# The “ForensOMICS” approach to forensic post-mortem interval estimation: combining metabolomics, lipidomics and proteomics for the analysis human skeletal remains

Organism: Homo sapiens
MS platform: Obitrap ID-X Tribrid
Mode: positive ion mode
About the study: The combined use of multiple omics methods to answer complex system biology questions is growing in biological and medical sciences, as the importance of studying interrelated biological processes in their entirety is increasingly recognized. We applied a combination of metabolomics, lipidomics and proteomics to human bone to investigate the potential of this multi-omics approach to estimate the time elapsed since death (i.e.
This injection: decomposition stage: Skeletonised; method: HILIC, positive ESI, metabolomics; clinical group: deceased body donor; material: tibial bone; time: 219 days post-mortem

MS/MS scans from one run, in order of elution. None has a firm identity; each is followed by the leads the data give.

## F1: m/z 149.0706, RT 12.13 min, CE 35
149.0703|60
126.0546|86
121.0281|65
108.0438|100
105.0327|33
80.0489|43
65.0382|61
Best ion formula, uncertain: C8H9N2O+. Estimated probability 0.84. The spectrum may be mixed.

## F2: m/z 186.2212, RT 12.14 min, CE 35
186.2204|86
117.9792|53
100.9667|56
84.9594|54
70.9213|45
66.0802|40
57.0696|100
Ion formula C12H28N+; adduct and structure open. Much of the strong signal is not assigned to this ion.

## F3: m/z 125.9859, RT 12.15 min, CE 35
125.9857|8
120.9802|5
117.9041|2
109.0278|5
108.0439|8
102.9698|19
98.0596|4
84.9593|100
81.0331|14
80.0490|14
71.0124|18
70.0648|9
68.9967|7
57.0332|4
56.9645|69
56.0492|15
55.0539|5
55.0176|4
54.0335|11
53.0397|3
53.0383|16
Probably not a sample metabolite as such: calcium adduct ion, CaC3H4NO2+. Estimated probability 0.65. The spectrum may be mixed.

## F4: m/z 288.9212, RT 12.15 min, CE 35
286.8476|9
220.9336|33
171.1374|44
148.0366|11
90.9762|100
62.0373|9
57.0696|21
Formula: undetermined. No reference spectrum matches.

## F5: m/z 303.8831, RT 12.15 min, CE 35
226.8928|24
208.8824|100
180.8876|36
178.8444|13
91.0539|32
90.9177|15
Likely inorganic or metal-containing ion. Estimated probability 0.80. The spectrum may be mixed.

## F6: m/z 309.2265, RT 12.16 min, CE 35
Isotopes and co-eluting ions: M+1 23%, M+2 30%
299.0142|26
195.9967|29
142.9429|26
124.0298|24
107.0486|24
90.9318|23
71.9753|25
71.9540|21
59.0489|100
Ion formula C15H33O6+; adduct and structure open. A better scan would help confirm this. Much of the strong signal is not assigned to this ion.

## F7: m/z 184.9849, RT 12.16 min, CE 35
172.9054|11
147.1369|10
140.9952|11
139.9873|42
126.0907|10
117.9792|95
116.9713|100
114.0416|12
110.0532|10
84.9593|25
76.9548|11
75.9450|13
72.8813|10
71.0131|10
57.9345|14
Likely inorganic or metal-containing ion. Estimated probability 0.65.

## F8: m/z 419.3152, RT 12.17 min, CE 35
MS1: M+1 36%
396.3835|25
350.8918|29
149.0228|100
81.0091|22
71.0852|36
Best ion formula, uncertain: C26H43O4+. Estimated probability 0.60.
Candidates for C26H42O4 [M+H]+, with the chance of each: Diisononyl phthalate, CC(C)CCCCCCOC(=O)c1ccccc1C(=O)OCCCCCCC(C)C 0.30 | none of these 0.70

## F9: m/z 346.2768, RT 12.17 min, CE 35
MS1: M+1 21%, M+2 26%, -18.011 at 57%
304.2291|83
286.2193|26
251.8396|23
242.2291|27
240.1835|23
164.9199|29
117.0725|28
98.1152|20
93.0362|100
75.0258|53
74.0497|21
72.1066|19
Mass differences fit C3H6 to 304.2291. Ranked ion formulas (unconfirmed): C19H40NO2S+, score 0.14. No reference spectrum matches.

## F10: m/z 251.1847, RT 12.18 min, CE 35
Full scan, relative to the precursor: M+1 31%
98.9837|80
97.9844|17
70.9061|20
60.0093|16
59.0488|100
Ion formula C12H27O5+; adduct and structure open. A better scan would help confirm this. Much of the strong signal is not assigned to this ion.

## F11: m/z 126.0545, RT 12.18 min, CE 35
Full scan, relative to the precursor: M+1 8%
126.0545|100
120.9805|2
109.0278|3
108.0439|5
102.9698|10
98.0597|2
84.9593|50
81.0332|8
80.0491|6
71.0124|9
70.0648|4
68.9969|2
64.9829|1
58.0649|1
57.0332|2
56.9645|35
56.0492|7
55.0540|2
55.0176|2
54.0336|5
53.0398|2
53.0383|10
Mass differences fit CH3NO to 81.0332, CH2O2 to 80.0491. Ion C6H8NO2+, likely [M+H]+ of C6H7NO2; structure open.

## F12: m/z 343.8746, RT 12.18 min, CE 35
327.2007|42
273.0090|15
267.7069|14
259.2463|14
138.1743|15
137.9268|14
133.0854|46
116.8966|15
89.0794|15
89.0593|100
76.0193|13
Formula: undetermined. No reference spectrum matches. The spectrum may be mixed.

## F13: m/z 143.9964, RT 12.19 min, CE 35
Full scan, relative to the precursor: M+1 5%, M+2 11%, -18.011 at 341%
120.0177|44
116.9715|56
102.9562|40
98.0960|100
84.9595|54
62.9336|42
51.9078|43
Likely inorganic or metal-containing ion. Estimated probability 0.65.

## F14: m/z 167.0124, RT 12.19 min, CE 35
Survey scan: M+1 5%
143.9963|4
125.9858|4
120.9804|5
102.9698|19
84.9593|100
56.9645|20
Likely inorganic or metal-containing ion. Estimated probability 0.80.

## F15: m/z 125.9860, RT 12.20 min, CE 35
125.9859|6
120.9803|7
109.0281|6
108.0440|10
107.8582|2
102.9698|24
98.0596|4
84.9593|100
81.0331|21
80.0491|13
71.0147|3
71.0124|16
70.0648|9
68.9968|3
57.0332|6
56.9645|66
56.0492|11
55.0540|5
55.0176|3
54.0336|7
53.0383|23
Probably not a sample metabolite as such: calcium adduct ion, CaC3H4NO2+. Estimated probability 0.65. The spectrum may be mixed.

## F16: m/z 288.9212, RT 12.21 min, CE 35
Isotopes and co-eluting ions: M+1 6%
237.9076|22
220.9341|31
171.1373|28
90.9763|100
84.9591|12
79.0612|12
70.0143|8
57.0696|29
Formula: undetermined. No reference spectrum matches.
